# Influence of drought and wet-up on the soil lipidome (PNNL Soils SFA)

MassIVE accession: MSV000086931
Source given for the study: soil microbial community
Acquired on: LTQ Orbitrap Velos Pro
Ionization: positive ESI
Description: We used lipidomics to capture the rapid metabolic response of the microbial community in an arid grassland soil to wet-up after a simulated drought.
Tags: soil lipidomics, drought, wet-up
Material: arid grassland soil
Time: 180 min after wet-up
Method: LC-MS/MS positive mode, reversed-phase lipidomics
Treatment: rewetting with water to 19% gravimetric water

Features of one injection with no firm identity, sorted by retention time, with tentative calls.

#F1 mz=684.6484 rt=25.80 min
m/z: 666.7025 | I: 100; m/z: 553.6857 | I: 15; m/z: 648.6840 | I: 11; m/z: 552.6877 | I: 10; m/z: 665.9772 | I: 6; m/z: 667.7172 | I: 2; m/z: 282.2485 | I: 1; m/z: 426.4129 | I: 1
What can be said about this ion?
Composition C42H86NO5+; not identified further. This scan alone may not settle the call. Much of the strong signal is not assigned to this ion.

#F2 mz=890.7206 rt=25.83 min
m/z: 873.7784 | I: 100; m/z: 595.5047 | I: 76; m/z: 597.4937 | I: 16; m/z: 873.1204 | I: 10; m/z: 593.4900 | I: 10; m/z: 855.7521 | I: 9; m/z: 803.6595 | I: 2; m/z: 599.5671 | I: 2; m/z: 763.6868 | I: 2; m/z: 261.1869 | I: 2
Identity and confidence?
Best ion formula, uncertain: C57H96NO6+. Much of the strong signal is not assigned to this ion.

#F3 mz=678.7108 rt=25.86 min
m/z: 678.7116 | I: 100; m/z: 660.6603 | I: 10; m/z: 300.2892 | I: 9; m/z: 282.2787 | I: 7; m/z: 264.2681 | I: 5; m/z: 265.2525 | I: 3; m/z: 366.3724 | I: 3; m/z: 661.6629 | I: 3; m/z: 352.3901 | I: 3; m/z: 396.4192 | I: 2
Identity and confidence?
Best ion formula, uncertain: C45H92NO2+. This scan alone may not settle the call. (p = 0.71).
Assigned peaks: 678.7116 C45H92NO2+ precursor | 396.4192 C26H54NO+ | 366.3724 C24H48NO+ | 300.2892 C18H38NO2+ | 282.2787 C18H36NO+ | 265.2525 C18H33O+ | 264.2681 C18H34N+
